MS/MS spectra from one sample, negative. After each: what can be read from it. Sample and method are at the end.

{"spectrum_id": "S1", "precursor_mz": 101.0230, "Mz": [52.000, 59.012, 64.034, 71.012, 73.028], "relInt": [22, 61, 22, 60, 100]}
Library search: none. No formula scored well. Losses from the precursor: CO to 73.028, CH2O to 71.012, C2H2O to 59.012. Eluted at 1.5 min. CE 30.

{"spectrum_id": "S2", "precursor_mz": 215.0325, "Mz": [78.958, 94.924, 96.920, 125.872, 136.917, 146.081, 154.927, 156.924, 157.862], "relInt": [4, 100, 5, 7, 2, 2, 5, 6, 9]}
Likely inorganic or metal-containing ion. Estimated probability 0.80. Eluted at 1.6 min. CE 30.

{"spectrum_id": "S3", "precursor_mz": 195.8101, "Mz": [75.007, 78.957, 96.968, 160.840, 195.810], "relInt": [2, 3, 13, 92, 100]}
Likely inorganic or metal-containing ion. Estimated probability 0.80. Eluted at 1.6 min. CE 30.

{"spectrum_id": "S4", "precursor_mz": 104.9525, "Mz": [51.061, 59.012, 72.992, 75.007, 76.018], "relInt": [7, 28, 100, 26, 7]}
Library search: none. No formula scored well. Eluted at 1.6 min. CE 30.

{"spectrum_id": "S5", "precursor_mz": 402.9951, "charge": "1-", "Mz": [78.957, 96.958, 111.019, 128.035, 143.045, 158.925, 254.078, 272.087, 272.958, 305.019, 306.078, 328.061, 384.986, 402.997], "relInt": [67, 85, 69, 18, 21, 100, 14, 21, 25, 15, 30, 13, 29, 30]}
[M-H]- of C9H14N2O12P2; best candidate, uncertain: Uridine 5'-diphosphate, O=c1ccn(C2OC(COP(=O)(O)OP(=O)(O)O)C(O)C2O)c(=O)[nH]1. Some main peaks are unassigned, so the spectrum may be mixed. Eluted at 1.6 min. CE 30.

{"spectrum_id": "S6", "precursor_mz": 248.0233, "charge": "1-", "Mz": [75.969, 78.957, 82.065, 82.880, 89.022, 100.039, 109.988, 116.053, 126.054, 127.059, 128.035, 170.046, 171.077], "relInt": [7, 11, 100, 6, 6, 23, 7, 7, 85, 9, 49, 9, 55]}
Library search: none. No formula scored well. Eluted at 1.7 min. CE 30.

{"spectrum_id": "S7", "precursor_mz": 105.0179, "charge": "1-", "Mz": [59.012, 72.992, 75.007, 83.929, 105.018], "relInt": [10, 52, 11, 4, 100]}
Tentative composition C3H5O4-. Estimated probability 0.85. Eluted at 1.7 min. CE 30.
Assigned peaks: 105.018: precursor; 75.007: C2H3O3- (CH2O lost); 72.992: C2HO3- (CH4O lost); 59.012: C2H3O2- (CH2O2 lost)

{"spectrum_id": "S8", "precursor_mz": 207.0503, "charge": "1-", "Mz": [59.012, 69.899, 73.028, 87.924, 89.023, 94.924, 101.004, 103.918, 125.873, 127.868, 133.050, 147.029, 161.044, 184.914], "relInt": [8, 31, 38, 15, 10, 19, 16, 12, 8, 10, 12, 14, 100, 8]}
Composition C7H11O7-; not identified further. A better scan would help confirm this. Some main peaks are unassigned, so the spectrum may be mixed. Eluted at 1.8 min. CE 30.

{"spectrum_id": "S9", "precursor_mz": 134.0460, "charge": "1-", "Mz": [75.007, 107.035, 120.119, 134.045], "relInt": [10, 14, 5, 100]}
C4H8NO4-; most likely C4H9NO4 as [M-H]-. No structure assigned. Estimated probability 0.83. Eluted at 1.8 min. CE 30.
Assigned peaks: 134.045: precursor; 107.035: C3H7O4- (HCN lost); 75.007: C2H3O3- (C2H5NO lost)
Possible structures for C4H9NO4 [M-H]- (probability): 0.24 3-amino-2,3-dihydroxybutanoic acid, CC(N)(O)C(O)C(=O)O; 0.04 2-(2-hydroxyethylamino)oxyacetic acid, O=C(O)CONCCO; 0.04 2-[2-(hydroxyamino)ethoxy]acetic acid, O=C(O)COCCNO; 0.03 4-amino-2,3-dihydroxybutanoic acid, NCC(O)C(O)C(=O)O; 0.65 other

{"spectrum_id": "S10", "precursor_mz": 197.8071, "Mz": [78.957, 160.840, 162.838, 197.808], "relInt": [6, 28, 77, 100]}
Likely inorganic or metal-containing ion. A better scan would help confirm this. Estimated probability 0.78. Eluted at 1.8 min. CE 30.

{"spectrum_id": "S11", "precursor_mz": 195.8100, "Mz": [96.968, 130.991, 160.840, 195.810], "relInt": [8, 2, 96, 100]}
Likely inorganic or metal-containing ion. Estimated probability 0.80. Eluted at 1.8 min. CE 30.

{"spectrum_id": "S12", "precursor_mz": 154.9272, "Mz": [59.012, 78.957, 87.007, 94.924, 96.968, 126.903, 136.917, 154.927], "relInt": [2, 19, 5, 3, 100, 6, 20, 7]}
Likely inorganic or metal-containing ion. Estimated probability 0.80. Eluted at 1.8 min. CE 30.

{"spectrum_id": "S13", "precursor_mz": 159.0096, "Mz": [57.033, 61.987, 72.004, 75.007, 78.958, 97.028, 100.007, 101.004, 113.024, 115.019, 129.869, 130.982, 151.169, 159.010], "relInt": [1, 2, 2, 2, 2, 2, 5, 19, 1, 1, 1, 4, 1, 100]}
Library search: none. No formula scored well. Eluted at 1.9 min. CE 30.

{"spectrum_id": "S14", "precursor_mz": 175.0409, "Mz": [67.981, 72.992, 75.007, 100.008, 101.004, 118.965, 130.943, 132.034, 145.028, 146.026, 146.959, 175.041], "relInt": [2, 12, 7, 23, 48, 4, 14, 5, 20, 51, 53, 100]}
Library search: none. No formula scored well. Losses from the precursor: CH2O to 145.028, C2H5NO2 to 100.008. Eluted at 1.9 min. CE 30.

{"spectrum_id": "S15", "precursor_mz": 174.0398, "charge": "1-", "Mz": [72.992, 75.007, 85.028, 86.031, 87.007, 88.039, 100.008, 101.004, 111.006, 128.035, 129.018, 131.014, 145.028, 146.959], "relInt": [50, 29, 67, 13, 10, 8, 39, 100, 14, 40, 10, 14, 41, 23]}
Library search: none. No formula scored well. Losses from the precursor: CH3NO to 129.018. Eluted at 1.9 min. CE 30.

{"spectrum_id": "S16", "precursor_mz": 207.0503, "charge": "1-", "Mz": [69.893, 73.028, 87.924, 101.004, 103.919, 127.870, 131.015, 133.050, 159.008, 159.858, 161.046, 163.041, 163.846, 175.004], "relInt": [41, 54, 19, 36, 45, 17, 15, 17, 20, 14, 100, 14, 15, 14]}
Composition C7H11O7-; not identified further. A better scan would help confirm this. Some main peaks are unassigned, so the spectrum may be mixed. Eluted at 2.0 min. CE 30.

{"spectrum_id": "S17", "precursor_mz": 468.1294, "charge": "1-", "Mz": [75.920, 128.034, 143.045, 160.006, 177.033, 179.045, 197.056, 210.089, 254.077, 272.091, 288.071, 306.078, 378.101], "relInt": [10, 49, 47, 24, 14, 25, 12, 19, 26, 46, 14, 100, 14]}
C16H26N3O11S-; most likely C16H27N3O11S as [M-H]-. No structure assigned. Class: Carboxylic acids and derivatives. Estimated probability 0.85. Eluted at 2.0 min. CE 30.
Assigned peaks: 378.101: C14H20NO11- (C2H6N2S lost); 288.071: C11H14NO8-; 210.089: C6H16N3O3S-; 197.056: C8H9N2O4-; 179.045: C8H7N2O3-; 160.006: C5H6NO3S-; 143.045: C5H7N2O3-; 128.034: C5H6NO3-

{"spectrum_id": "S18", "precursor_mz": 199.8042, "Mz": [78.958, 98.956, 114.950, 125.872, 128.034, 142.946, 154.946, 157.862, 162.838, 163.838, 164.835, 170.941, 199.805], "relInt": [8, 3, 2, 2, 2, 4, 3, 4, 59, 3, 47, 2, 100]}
Likely inorganic or metal-containing ion. Estimated probability 0.80. Eluted at 2.0 min. CE 30.

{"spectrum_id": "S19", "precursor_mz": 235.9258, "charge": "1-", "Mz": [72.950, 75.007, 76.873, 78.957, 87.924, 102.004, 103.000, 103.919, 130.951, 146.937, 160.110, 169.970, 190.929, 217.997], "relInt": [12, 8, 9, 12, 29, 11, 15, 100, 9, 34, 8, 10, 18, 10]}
Likely inorganic or metal-containing ion. Estimated probability 0.80. Eluted at 2.0 min. CE 30.

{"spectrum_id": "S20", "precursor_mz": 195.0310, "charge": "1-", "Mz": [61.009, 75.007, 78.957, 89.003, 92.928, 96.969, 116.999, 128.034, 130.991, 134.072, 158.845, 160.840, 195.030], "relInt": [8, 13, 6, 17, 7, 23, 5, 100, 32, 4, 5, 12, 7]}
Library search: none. No formula scored well. Eluted at 2.1 min. CE 30.

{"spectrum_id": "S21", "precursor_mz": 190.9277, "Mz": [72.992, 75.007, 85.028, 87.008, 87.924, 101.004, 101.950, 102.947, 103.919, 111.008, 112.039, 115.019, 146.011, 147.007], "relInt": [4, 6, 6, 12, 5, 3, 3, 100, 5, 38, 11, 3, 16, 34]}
Likely inorganic or metal-containing ion. A better scan would help confirm this. Estimated probability 0.78. Eluted at 2.2 min. CE 30.

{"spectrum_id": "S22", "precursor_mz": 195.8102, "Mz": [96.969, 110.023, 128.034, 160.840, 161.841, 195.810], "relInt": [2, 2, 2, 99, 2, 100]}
Likely inorganic or metal-containing ion. Estimated probability 0.80. Eluted at 2.2 min. CE 30.

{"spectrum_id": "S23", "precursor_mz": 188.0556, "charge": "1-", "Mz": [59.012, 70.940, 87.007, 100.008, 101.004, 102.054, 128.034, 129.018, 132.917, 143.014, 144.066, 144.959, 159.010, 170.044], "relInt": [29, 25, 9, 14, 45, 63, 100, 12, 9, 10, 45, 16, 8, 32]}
Tentative composition C7H10NO5-. A better scan would help confirm this. Estimated probability 0.85. Eluted at 2.2 min. CE 30.
Assigned peaks: 170.044: C7H8NO4- (H2O lost); 144.066: C6H10NO3- (CO2 lost); 129.018: C5H5O4- (C2H5NO lost); 128.034: C5H6NO3- (C2H4O2 lost); 102.054: C4H8NO2- (C3H2O3 lost); 59.012: C2H3O2-

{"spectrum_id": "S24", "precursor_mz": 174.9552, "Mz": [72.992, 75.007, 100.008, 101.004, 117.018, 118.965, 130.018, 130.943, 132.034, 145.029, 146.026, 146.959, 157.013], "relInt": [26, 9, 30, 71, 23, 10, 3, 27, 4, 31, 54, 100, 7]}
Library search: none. No formula scored well. Losses from the precursor: CO to 146.959. Eluted at 2.2 min. CE 30.

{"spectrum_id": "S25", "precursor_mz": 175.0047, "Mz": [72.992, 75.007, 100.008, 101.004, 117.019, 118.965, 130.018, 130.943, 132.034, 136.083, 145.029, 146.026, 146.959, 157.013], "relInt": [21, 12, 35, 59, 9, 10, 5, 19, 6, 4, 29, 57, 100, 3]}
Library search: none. No formula scored well. Losses from the precursor: C2H2O3 to 101.004. Eluted at 2.2 min. CE 30.

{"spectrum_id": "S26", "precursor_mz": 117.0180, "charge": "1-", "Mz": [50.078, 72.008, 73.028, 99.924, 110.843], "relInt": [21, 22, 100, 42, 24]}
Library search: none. No formula scored well. Losses from the precursor: CO2 to 73.028. Eluted at 2.3 min. CE 30.

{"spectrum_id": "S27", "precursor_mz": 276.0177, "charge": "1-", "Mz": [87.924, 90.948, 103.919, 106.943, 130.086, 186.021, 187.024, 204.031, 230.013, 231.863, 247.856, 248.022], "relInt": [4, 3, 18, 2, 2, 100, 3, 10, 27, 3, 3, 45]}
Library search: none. Formula candidates: C9H10NO7S- 0.83. If C9H10NO7S-: main product ions: 248.022 C8H10NO6S-, 204.031 C7H10NO4S-, 186.021 C7H8NO3S-. Eluted at 2.3 min. CE 30.

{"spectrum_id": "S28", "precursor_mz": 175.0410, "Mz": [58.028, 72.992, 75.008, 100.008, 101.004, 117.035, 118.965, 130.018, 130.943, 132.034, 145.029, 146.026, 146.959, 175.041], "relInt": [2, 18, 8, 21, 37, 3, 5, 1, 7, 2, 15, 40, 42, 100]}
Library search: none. No formula scored well. Losses from the precursor: CH2O to 145.029, C2H5NO2 to 100.008. Eluted at 2.4 min. CE 30.

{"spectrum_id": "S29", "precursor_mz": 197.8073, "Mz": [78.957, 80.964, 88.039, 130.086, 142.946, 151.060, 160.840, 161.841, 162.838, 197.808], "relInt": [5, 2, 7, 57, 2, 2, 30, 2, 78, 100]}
Likely inorganic or metal-containing ion. A better scan would help confirm this. Estimated probability 0.78. Eluted at 2.4 min. CE 30.

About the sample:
Organism or sample type: Homo sapiens
Acquired on: Agilent 6545 QTOF
Strain: MDA-MB-231
Material: breast cancer cells
Genotype: KDM2B knockdown (shKDM2B)
Extract: 80% methanol
This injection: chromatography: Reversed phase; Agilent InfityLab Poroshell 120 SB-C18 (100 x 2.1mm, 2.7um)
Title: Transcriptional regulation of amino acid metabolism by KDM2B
